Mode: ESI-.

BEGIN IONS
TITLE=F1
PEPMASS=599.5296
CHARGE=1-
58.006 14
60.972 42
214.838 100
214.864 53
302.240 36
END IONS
Reads as inorganic or metal-containing ion. (p = 0.65). It comes off at 11.5 min.

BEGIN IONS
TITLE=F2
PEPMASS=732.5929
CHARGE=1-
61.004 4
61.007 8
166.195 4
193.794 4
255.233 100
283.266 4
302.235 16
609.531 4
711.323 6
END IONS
Tentatively the lipid PE O-36:0 (C41H84NO7P, [M-H]-). (p = 0.70). It comes off at 11.5 min.
Peaks: 255.233: C16H31O2- | 283.266: C18H35O2- | 302.235: C16H32NO4-

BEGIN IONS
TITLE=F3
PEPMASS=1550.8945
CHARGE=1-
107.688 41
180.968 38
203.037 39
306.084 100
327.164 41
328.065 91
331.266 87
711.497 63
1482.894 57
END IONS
Best ion formula, uncertain: C74H133N3NaO29-. This ion alone may not settle the call. (p = 0.61). It comes off at 11.5 min.
Peaks: 306.084: C11H16NO9- | 327.164: C23H21NO-• | 331.266: C22H35O2-

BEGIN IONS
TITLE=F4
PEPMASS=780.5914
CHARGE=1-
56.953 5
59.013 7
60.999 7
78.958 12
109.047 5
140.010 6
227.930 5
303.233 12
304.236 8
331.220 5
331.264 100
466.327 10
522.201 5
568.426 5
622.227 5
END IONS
Tentatively the lipid PE O-40:4 (C45H84NO7P, [M-H]-). This spectrum alone may not be enough to confirm it. (p = 0.68). It comes off at 11.6 min.
Peaks: 303.233: C20H31O2- | 331.264: C22H35O2-

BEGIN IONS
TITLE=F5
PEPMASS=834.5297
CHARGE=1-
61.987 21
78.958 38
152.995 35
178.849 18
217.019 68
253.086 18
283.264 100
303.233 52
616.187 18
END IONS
The ion is C46H77NO10P-. It comes off at 11.6 min.

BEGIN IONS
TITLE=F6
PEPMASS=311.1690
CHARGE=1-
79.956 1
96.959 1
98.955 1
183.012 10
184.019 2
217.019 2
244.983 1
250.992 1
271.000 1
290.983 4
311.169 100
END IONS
The ion is C17H27O3S-. It comes off at 11.6 min.

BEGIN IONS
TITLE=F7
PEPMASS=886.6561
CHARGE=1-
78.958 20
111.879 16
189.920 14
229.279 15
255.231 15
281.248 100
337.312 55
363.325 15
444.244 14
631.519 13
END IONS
Best ion formula, uncertain: C49H93NO10P-. It comes off at 11.7 min.

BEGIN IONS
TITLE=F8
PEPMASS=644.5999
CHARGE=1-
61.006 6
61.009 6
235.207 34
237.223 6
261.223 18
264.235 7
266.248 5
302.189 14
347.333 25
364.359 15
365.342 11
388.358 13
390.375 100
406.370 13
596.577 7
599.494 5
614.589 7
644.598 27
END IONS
Tentatively the lipid Cer 42:3;O2 (C42H79NO3, [M-H]-). (p = 0.64). It comes off at 11.8 min.
Peaks: 235.207: C16H27O- | 237.223: C16H29O- | 261.223: C18H29O- | 264.235: C17H30NO- | 347.333: C24H43O- | 364.359: C24H46NO- | 365.342: C24H45O2- | 390.375: C26H48NO- | 406.370: C26H48NO2- | 596.577: C41H74NO- loss of CH4O2 | 614.589: C41H76NO2- loss of CH2O | 644.598: C42H78NO3- precursor

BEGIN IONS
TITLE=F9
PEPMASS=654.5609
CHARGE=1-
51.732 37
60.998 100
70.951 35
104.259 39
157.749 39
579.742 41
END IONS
The ion is C40H77ClNO3-. This ion alone may not settle the call. Some main peaks are unassigned, so the spectrum may be mixed. It comes off at 11.9 min.

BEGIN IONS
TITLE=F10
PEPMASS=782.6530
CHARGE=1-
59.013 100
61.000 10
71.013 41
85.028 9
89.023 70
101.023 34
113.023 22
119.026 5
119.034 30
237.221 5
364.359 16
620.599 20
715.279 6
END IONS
The ion is C46H88NO8-. A better scan would help confirm this. It comes off at 11.9 min.

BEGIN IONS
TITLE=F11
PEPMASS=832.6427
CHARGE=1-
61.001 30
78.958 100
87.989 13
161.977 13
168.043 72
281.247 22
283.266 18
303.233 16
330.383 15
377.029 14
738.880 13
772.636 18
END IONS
Best ion formula, uncertain: C46H91NO9P-. It comes off at 12.2 min.

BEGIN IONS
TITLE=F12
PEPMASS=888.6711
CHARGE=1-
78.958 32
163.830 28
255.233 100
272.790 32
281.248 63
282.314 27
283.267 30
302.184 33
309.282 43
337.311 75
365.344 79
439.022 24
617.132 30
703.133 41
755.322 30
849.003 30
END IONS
Best ion formula, uncertain: C49H95NO10P-. It comes off at 12.2 min.

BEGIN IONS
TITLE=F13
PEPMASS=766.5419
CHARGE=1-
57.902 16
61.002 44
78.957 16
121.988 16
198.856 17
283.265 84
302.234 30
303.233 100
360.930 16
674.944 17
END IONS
Ion C43H77NO8P-, likely [M-H]- of C43H78NO8P; structure open. Likely class: Glycerophospholipids. A better scan would help confirm this. (p = 0.76). It comes off at 12.3 min.
Peaks: 283.265: C18H35O2- | 302.234: C16H32NO4- | 303.233: C20H31O2-

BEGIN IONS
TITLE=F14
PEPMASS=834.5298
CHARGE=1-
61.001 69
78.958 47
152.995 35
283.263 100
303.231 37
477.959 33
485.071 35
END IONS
Best ion formula, uncertain: C46H77NO10P-. A better scan would help confirm this. The spectrum may be mixed. It comes off at 12.3 min.

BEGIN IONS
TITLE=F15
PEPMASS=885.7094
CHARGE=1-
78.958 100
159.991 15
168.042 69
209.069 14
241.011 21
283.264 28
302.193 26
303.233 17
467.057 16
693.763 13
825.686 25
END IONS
The ion is C50H98N2O8P-. It comes off at 12.3 min.

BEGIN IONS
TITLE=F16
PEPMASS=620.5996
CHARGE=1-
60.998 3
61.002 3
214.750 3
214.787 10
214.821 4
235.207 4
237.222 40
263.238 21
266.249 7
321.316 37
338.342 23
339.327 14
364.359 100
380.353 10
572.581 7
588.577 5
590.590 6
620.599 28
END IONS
Tentatively the lipid Cer 40:1;O2 (C40H79NO3, [M-H]-). (p = 0.62). It comes off at 12.4 min.
Peaks: 263.238: C18H31O- | 266.249: C17H32NO- | 321.316: C22H41O- | 339.327: C22H43O2- | 364.359: C24H46NO- | 380.353: C24H46NO2- | 572.581: C39H74NO- loss of CH4O2 | 588.577: C39H74NO2- loss of CH4O | 590.590: C39H76NO2- loss of CH2O | 620.599: C40H78NO3- precursor

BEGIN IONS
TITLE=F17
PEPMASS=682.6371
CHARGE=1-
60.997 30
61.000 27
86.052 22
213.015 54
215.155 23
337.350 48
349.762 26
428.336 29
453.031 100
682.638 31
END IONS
Best ion formula, uncertain: C42H84NO5-. A better scan would help confirm this. Some main peaks are unassigned, so the spectrum may be mixed. The spectrum may be mixed. It comes off at 12.5 min.

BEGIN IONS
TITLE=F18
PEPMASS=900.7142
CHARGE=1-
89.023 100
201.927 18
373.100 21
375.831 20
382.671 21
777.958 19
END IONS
Best ion formula, uncertain: C51H98NO11-. It comes off at 12.5 min.

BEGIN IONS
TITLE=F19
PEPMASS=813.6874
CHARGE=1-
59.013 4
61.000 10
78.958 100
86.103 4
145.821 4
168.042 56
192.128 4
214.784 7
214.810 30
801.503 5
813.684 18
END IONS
Best ion formula, uncertain: C47H94N2O6P-. It comes off at 12.5 min.

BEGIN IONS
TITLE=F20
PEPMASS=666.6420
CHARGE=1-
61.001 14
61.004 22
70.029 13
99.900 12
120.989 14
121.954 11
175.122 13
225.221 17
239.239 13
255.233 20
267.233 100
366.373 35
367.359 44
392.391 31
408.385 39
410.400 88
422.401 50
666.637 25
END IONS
The ion is C42H84NO4-. Likely class: Sphingolipids. (p = 0.99) The spectrum may be mixed. It comes off at 12.6 min.
Peaks: 239.239: C16H31O- | 255.233: C16H31O2- | 367.359: C24H47O2- | 392.391: C26H50NO- | 408.385: C26H50NO2- | 410.400: C26H52NO2- | 422.401: C27H52NO2- | 666.637: C42H84NO4- precursor

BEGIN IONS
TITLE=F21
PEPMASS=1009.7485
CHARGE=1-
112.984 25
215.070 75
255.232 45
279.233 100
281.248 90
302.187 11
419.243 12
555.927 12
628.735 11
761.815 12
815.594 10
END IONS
Ion C58H106O11P-, likely [M-H]- of C58H107O11P; structure open. It comes off at 12.6 min.

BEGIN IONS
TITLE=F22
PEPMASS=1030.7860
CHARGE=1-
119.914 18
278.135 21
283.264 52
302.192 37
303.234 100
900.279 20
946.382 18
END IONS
Best ion formula, uncertain: C61H109NO9P-. (p = 0.50). It comes off at 12.7 min.
Peaks: 302.192: C22H24N- | 303.234: C20H31O2-
Structure candidates for C61H110NO9P [M-H]-, most likely first: CCC=CCC=CCC=CCC=CCCCCCCC(=O)OC(COC(=O)CCCCCCCCCCCCCCCCC)COP(=O)(O)OCCNC(=O)CCCCCCCCCC=CCCCCCC (0.10) | CCC=CCC=CCC=CCC=CCCCCCCC(=O)OC(COC(=O)CCCCCCCCCCCCCCCCC)COP(=O)(O)OCCNC(=O)CCCCCCCC=CCCCCCCCC (0.04) | CCCCCC=CCC=CCC=CCC=CCCCC(=O)OC(COC(=O)CCCCCCCCCCCCCCCCC)COP(=O)(O)OCCNC(=O)CCCCCCCC=CCCCCCCCC (0.03) | not listed (0.83)

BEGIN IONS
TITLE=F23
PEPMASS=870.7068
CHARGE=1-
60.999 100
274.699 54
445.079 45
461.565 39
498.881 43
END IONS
Best ion formula, uncertain: C50H96NO10-. A better scan would help confirm this. Some main peaks are unassigned, so the spectrum may be mixed. It comes off at 12.7 min.

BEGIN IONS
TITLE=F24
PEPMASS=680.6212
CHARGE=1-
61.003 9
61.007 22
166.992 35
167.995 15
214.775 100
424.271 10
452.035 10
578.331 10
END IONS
Best ion formula, uncertain: C42H82NO5-. A better scan would help confirm this. Some main peaks are unassigned, so the spectrum may be mixed. It comes off at 12.8 min.

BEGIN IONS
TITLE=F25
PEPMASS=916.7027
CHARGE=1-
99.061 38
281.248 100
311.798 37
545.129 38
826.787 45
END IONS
The ion is C51H99NO10P-. Some main peaks are unassigned, so the spectrum may be mixed. It comes off at 12.8 min.

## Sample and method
Source: Mus musculus
Mass spectrometer: Thermo Q Exactive HF-X Orbitrap
Sample metadata: material: liver; strain: C57BL/6J; method: reversed phase C18 lipidomics, positive/negative switching; genotype: p53 K316P mutant; extract: water/methanol/MTBE liquid-liquid partition; experimental factor(s): p53 K316P m/m
Project: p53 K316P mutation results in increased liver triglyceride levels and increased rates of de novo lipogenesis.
